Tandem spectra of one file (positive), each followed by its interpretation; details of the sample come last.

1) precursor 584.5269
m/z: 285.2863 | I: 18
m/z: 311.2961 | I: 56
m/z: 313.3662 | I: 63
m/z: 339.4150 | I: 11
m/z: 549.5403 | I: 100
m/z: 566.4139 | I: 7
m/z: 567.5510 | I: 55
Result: Best ion formula, uncertain: C35H70NO5+. This scan alone may not settle the call. Some main peaks are unassigned, so the spectrum may be mixed. Retention 22.3 min.

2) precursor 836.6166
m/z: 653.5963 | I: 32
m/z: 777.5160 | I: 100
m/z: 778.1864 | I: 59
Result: Best ion formula, uncertain: C46H88NNaO8P+. This scan alone may not settle the call. Some main peaks are unassigned, so the spectrum may be mixed. Retention 22.3 min.

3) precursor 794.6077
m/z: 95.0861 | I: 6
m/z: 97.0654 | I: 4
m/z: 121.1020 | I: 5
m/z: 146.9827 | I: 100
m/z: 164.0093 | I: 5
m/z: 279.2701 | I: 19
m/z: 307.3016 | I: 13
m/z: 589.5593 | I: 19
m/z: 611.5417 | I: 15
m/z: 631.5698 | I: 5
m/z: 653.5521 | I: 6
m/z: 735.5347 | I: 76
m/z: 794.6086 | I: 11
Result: Tentatively the lipid PC O-36:2 (C44H86NO7P, [M+Na]+). Retention 22.9 min.
Annotated peaks: m/z 794.6086 C44H86NNaO7P+ (precursor); m/z 735.5347 C41H77NaO7P+ (loss of C3H9N); m/z 631.5698 C41H75O4+; m/z 589.5593 C39H73O3+; m/z 307.3016 C21H39O+; m/z 279.2701 C19H35O+; m/z 164.0093 C2H8NNaO4P+; m/z 146.9827 C2H5NaO4P+; m/z 121.1020 C9H13+; m/z 97.0654 C6H9O+; m/z 95.0861 C7H11+

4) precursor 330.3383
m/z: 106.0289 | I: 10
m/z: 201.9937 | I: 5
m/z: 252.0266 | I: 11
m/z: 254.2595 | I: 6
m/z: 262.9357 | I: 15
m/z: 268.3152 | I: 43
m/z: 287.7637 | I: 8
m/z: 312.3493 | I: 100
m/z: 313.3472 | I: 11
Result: C20H44NO2+; most likely C20H40O2 as [M+NH4]+. No structure assigned. Some main peaks are unassigned, so the spectrum may be mixed. Retention 22.8 min.

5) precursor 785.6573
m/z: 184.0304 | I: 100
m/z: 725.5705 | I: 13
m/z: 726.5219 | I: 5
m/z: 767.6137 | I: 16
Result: Likely the lipid SM 40:2;O2 (C45H89N2O6P, [M+H]+). Retention 22.5 min.
Annotated peaks: m/z 184.0304 C8H9O3P+•

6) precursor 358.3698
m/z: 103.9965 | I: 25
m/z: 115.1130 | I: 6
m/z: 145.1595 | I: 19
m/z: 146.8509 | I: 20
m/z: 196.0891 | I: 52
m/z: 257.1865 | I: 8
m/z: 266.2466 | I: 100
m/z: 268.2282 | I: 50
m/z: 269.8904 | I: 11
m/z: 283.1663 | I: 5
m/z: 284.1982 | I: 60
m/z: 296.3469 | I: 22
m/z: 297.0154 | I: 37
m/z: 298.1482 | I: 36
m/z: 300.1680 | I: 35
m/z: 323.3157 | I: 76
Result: The ion is C22H48NO2+. Retention 22.8 min.

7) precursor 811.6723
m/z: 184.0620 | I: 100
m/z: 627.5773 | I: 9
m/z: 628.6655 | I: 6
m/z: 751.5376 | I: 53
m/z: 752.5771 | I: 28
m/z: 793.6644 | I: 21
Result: Best ion formula, uncertain: C47H92N2O6P+. This scan alone may not settle the call. Retention 22.6 min.

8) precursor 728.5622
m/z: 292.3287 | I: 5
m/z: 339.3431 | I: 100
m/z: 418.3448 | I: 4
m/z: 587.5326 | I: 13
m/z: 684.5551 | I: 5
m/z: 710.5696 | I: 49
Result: Best ion formula, uncertain: C41H79NO7P+. This scan alone may not settle the call. Some main peaks are unassigned, so the spectrum may be mixed. Retention 21.9 min.

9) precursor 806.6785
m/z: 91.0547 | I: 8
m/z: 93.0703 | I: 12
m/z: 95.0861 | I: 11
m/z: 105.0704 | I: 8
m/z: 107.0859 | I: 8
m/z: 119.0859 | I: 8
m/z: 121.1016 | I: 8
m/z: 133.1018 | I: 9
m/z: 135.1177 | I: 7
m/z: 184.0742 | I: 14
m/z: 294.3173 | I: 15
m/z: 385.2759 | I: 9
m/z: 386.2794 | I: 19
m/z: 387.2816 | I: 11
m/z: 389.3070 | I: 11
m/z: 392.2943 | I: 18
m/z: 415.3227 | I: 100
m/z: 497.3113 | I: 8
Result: By mass alone: 135.1177 C10H15+, 133.1018 C10H13+, 121.1016 C9H13+, 119.0859 C9H11+, 107.0859 C8H11+, 105.0704 C8H9+, 95.0861 C7H11+, 93.0703 C7H9+, 91.0547 C7H7+. Retention 23.0 min.

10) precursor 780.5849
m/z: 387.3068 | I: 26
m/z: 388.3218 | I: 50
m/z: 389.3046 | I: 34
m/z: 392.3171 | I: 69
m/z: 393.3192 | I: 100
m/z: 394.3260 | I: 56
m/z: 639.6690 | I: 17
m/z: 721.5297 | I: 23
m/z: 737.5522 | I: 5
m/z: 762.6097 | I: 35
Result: Best ion formula, uncertain: C45H81NO7P+. The selected precursor is its M+2 isotope peak. Retention 22.1 min.

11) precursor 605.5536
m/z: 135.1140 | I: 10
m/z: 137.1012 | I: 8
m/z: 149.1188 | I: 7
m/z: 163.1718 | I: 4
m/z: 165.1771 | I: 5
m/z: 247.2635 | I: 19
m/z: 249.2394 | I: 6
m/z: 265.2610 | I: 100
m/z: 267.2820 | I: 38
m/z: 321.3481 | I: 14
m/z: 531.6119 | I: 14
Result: Best ion formula, uncertain: C39H73O4+. Some main peaks are unassigned, so the spectrum may be mixed. Retention 22.6 min.

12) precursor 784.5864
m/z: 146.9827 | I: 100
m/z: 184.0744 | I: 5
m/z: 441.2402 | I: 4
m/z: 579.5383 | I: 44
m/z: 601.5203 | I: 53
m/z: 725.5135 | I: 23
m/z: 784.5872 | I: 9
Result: Best ion formula, uncertain: C42H84NNaO8P+. Class: Glycerophospholipids. Retention 22.2 min.
Annotated peaks: m/z 784.5872 C42H84NNaO8P+ (precursor); m/z 725.5135 C39H75NaO8P+ (loss of C3H9N); m/z 601.5203 C37H70NaO4+; m/z 579.5383 C37H71O4+; m/z 441.2402 C21H39NaO6P+; m/z 146.9827 C2H5NaO4P+

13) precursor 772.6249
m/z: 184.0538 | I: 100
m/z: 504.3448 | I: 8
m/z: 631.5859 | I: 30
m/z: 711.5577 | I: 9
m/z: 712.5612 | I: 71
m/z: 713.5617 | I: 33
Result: C44H87NO7P+; most likely C44H86NO7P as [M+H]+. No structure assigned. Class: Glycerophospholipids. This scan alone may not settle the call. Retention 23.0 min.

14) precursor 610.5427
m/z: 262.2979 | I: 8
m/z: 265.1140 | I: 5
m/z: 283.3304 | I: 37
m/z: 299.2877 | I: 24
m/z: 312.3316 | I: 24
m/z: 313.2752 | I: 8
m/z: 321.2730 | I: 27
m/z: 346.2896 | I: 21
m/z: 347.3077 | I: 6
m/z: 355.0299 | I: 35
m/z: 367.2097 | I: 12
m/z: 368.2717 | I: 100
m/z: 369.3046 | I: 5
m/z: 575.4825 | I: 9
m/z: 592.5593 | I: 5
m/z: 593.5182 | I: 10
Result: The ion is C37H72NO5+. This scan alone may not settle the call. Retention 23.0 min.

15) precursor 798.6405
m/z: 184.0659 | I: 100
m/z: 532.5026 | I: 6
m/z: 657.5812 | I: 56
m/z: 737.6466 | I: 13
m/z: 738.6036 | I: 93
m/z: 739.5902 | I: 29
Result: Best ion formula, uncertain: C46H89NO7P+. This scan alone may not settle the call. Retention 22.9 min.

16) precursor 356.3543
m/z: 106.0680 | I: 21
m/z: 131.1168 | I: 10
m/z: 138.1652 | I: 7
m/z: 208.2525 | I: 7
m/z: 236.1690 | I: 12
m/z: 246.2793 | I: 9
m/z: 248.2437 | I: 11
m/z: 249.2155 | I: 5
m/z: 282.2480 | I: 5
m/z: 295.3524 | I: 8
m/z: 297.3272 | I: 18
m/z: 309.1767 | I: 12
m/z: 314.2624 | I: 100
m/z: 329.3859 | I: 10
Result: The ion is C22H46NO2+. Some main peaks are unassigned, so the spectrum may be mixed. Retention 22.7 min.

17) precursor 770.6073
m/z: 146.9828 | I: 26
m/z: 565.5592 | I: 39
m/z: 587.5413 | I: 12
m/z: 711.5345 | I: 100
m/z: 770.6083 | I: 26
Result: C42H86NNaO7P+; most likely C42H86NO7P as [M+Na]+. No structure assigned. Class: Glycerophospholipids. Retention 23.0 min.
Annotated peaks: m/z 770.6083 C42H86NNaO7P+ (precursor); m/z 711.5345 C39H77NaO7P+ (loss of C3H9N); m/z 565.5592 C37H73O3+; m/z 146.9828 C2H5NaO4P+

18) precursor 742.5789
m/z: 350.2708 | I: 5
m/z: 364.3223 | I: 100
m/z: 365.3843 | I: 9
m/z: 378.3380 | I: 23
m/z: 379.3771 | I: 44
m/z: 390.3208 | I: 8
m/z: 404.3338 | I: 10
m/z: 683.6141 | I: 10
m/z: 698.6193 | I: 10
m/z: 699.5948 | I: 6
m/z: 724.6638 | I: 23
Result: C42H81NO7P+; most likely C42H80NO7P as [M+H]+. No structure assigned. Class: Glycerophospholipids. This scan alone may not settle the call. Retention 22.8 min.
Annotated peaks: m/z 404.3338 C29H42N+; m/z 378.3380 C24H44NO2+; m/z 364.3223 C23H42NO2+; m/z 350.2708 C21H36NO3+

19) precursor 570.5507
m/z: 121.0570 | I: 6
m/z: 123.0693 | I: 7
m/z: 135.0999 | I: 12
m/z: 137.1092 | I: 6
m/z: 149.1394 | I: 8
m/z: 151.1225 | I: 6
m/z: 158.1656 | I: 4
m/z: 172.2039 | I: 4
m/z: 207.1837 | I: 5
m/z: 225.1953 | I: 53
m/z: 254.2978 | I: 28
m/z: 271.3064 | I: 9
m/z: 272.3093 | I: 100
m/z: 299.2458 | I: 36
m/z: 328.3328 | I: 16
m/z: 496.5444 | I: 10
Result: Best ion formula, uncertain: C35H72NO4+. This scan alone may not settle the call. Some main peaks are unassigned, so the spectrum may be mixed. Retention 22.9 min.

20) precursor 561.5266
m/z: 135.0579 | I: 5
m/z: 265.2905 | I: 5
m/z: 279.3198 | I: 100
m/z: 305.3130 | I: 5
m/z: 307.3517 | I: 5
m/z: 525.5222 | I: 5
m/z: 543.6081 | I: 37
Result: Best ion formula, uncertain: C37H69O3+. This scan alone may not settle the call. Some main peaks are unassigned, so the spectrum may be mixed. Retention 21.9 min.

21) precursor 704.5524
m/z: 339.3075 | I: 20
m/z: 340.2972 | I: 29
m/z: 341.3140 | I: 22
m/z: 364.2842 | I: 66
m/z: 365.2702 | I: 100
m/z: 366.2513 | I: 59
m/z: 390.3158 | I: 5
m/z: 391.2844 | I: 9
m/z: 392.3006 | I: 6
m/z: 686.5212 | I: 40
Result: Best ion formula, uncertain: C39H77NO7P+. The selected precursor is its M+2 isotope peak. Retention 21.9 min.

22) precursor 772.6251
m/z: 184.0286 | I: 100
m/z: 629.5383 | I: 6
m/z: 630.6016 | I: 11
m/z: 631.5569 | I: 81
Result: Tentatively the lipid PC O-36:2 (C44H86NO7P, [M+H]+). Retention 22.4 min.
Annotated peaks: m/z 631.5569 C40H73NO4+•; m/z 184.0286 C8H9O3P+•

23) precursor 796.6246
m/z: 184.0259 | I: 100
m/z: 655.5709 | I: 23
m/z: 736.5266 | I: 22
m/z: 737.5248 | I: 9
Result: Best ion formula, uncertain: C46H87NO7P+. This scan alone may not settle the call. Retention 21.9 min.

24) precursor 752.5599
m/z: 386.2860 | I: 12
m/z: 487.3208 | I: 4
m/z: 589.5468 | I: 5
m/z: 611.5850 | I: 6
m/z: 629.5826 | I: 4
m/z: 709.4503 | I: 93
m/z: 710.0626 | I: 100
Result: Best ion formula, uncertain: C41H80NNaO7P+. This scan alone may not settle the call. Some main peaks are unassigned, so the spectrum may be mixed. Retention 23.1 min.

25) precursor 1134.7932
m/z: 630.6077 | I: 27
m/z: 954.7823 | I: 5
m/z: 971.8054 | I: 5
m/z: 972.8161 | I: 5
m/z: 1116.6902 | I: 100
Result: Best ion formula, uncertain: C60H112NO18+. This scan alone may not settle the call. Some main peaks are unassigned, so the spectrum may be mixed. Retention 22.9 min.

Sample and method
Organism or sample type: Homo sapiens
MS platform: LTQ Orbitrap Velos
This injection: treatment: viral protein N plasmid; strain: HEK293T; material: cells; time: 48 h
Title: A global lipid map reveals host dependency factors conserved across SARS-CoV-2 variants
